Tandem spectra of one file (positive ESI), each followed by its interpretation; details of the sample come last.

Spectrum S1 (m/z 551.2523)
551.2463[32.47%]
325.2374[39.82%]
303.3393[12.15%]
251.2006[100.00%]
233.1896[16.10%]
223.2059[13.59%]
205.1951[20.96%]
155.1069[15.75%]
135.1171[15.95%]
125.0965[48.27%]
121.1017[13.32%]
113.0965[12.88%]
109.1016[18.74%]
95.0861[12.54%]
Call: Small ions: 155.1069 C9H15O2+, 135.1171 C10H15+, 125.0965 C8H13O+, 121.1017 C9H13+, 113.0965 C7H13O+, 109.1016 C8H13+, 95.0861 C7H11+. No confident formula. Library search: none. RT 587 s.

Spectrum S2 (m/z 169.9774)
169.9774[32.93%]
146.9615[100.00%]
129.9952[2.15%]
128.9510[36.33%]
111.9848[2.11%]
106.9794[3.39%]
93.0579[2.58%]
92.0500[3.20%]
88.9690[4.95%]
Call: Reads as inorganic or metal-containing ion. Estimated probability 0.80. RT 592 s.

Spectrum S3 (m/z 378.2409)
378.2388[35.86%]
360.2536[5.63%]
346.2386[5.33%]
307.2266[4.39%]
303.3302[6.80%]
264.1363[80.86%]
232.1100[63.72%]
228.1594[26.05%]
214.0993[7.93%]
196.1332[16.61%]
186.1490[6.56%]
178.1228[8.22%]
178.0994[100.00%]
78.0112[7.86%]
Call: Formula candidates: C18H37NO5P+ (score 0.38, explains 73%). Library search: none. RT 594 s.

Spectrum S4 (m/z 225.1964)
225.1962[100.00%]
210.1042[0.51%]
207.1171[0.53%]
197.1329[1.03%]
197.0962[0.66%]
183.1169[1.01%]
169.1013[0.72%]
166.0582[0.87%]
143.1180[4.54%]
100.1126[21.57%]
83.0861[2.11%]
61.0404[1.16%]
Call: Likely Dicyclohexylurea, O=C(NC1CCCCC1)NC1CCCCC1 (C13H24N2O, [M+H]+). Estimated probability 0.85. RT 610 s.
Ranked candidates for C13H24N2O [M+H]+: 85% Dicyclohexylurea, O=C(NC1CCCCC1)NC1CCCCC1; 15% other
Peaks: 83.0861: C6H11+ (piece *C1CCCCC1); 100.1126: C6H14N+ (piece *NC1CCCCC1); 143.1180: C7H15N2O+ (piece *NC(=O)NC1CCCCC1); 225.1962: C13H25N2O+ (precursor)

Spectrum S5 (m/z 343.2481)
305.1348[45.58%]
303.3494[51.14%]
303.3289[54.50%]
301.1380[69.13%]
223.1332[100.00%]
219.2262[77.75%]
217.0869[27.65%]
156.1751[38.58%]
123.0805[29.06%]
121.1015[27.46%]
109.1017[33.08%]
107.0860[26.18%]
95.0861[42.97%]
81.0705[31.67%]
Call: Small ions: 156.1751 C10H22N+, 123.0805 C8H11O+, 121.1015 C9H13+, 109.1017 C8H13+, 107.0860 C8H11+, 95.0861 C7H11+, 81.0705 C6H9+. No confident formula. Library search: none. RT 614 s.

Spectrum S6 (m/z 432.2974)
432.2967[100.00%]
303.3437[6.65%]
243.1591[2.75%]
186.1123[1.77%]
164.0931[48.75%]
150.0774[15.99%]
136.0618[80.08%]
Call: Ion C23H38N5O3+, likely [M+H]+ of C23H37N5O3; structure open. Estimated probability 0.85. RT 620 s.
Ranked candidates for C23H37N5O3 [M+H]+: 14% O=C(O)CCCCCCCCCCCCCCCCC(=O)Nc1ncnc2nc[nH]c12 (in silico); 11% 10-(6-aminopurin-9-yl)-8-oxooctadecanoic acid, CCCCCCCCC(CC(=O)CCCCCCC(=O)O)n1cnc2c(N)ncnc21; 7% 9-(6-aminopurin-9-yl)-8-oxooctadecanoic acid, CCCCCCCCCC(C(=O)CCCCCCC(=O)O)n1cnc2c(N)ncnc21; 68% other
Peaks: 136.0618: C5H6N5+; 150.0774: C6H8N5+; 164.0931: C7H10N5+; 432.2967: C23H38N5O3+ (precursor)

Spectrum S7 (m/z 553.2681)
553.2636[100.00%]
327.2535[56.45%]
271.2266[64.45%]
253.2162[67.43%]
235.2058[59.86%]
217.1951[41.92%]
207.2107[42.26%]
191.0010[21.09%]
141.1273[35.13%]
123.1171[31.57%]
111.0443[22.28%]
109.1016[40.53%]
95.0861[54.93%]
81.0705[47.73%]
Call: Small ions: 141.1273 C9H17O+, 123.1171 C9H15+, 111.0443 C6H7O2+, 109.1016 C8H13+, 95.0861 C7H11+, 81.0705 C6H9+. No confident formula. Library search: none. RT 620 s.

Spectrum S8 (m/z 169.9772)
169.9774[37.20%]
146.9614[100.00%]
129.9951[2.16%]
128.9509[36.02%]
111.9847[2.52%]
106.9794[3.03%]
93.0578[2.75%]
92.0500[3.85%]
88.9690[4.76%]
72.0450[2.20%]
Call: Reads as inorganic or metal-containing ion. Estimated probability 0.80. RT 623 s.

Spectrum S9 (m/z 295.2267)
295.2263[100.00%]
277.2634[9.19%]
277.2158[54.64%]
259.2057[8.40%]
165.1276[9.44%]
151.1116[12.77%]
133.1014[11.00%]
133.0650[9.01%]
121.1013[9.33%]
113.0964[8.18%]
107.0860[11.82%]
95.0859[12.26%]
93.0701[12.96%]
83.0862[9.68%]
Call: Ion formula C18H31O3+; adduct and structure open. Estimated probability 1.00. RT 625 s.
Peaks: 83.0862: C6H11+; 93.0701: C7H9+; 95.0859: C7H11+; 107.0860: C8H11+; 113.0964: C7H13O+; 121.1013: C9H13+; 133.0650: C9H9O+; 133.1014: C10H13+; 151.1116: C10H15O+; 165.1276: C11H17O+; 259.2057: C18H27O+ (loss of 2 H2O); 295.2263: C18H31O3+ (precursor)

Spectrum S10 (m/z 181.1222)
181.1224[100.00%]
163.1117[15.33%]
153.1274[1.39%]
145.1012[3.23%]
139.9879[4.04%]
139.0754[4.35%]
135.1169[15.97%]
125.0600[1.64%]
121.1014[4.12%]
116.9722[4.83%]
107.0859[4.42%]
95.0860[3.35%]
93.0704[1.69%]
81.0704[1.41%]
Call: Likely Dihydroactinidiolide, CC1(C)CCCC2(C)OC(=O)C=C12 (C11H16O2, [M+H]+). Class: Benzofurans. Estimated probability 0.83. RT 627 s.
Ranked candidates for C11H16O2 [M+H]+: 83% Dihydroactinidiolide, CC1(C)CCCC2(C)OC(=O)C=C12; 17% other
Peaks: 81.0704: C6H9+; 93.0704: C7H9+ (loss of C4H8O2); 95.0860: C7H11+ (loss of C4H6O2); 107.0859: C8H11+ (loss of C3H6O2); 121.1014: C9H13+ (loss of C2H4O2); 125.0600: C7H9O2+ (loss of C4H8); 135.1169: C10H15+ (loss of CH2O2); 139.0754: C8H11O2+ (loss of C3H6); 145.1012: C11H13+ (loss of 2 H2O); 153.1274: C10H17O+ (loss of CO); 163.1117: C11H15O+ (loss of H2O); 181.1224: C11H17O2+ (precursor)

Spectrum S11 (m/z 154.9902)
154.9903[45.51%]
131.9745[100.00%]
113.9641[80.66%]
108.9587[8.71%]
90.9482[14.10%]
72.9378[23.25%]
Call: Reads as inorganic or metal-containing ion. Estimated probability 0.80. RT 631 s.

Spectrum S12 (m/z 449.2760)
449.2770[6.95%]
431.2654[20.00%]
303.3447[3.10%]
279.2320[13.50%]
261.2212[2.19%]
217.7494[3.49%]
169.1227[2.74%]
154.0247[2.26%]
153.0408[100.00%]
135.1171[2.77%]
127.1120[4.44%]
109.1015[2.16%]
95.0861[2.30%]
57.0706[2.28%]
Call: Mass differences fit H2O to 431.2654. Formula candidates: C23H37N4O5+ (score 0.71, explains 83%). If right, neutral C23H36N4O5, [M+H]+. Assuming C23H37N4O5+: main product ions: 431.2654 C23H35N4O4+, 279.2320 C18H31O2+, 153.0408 C5H5N4O2+, 127.1120 C8H15O+. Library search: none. RT 632 s.

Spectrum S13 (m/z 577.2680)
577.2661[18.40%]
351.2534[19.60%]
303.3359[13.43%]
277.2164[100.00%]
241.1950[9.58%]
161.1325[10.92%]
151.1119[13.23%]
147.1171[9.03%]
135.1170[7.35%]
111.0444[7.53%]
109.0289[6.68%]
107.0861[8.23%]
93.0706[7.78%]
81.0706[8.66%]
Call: Formula candidates: C27H45O11S+ (score 0.59, explains 91%); C27H47O9P2+ (score 0.18, explains 91%). Assuming C27H45O11S+: assigned ions: 351.2534 C21H35O4+, 277.2164 C18H29O2+, 241.1950 C18H25+, 161.1325 C12H17+, 151.1119 C10H15O+, 147.1171 C11H15+, 135.1170 C10H15+, 111.0444 C6H7O2+, 109.0289 C6H5O2+, 107.0861 C8H11+, 93.0706 C7H9+, 81.0706 C6H9+. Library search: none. RT 634 s.

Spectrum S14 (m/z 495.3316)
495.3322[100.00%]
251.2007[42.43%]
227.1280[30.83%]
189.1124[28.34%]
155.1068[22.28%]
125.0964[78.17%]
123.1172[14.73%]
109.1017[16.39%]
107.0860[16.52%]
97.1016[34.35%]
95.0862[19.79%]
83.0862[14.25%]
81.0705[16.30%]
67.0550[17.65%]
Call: Tentative composition C28H47O7+. Estimated probability 0.84. RT 634 s.
Peaks: 67.0550: C5H7+; 81.0705: C6H9+; 83.0862: C6H11+; 95.0862: C7H11+; 97.1016: C7H13+; 107.0860: C8H11+; 109.1017: C8H13+; 123.1172: C9H15+; 125.0964: C8H13O+; 155.1068: C9H15O2+; 189.1124: C9H17O4+; 227.1280: C12H19O4+; 251.2007: C16H27O2+; 495.3322: C28H47O7+ (precursor)

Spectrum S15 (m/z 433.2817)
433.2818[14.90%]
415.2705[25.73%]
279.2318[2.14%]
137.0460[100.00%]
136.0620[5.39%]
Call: Tentative composition C23H37N4O4+. Estimated probability 0.61. RT 638 s.
Peaks: 137.0460: C5H5N4O+; 415.2705: C23H35N4O3+ (loss of H2O); 433.2818: C23H37N4O4+ (precursor)

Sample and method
Listed for the study as a whole: Synechococcus, environmental samples
MS platform: Orbitrap QExactive HF
Preparation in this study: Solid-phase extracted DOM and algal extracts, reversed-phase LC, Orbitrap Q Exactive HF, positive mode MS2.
Material: algal extract
Data set: DOM Interlab-LCMS 2021 - lab15
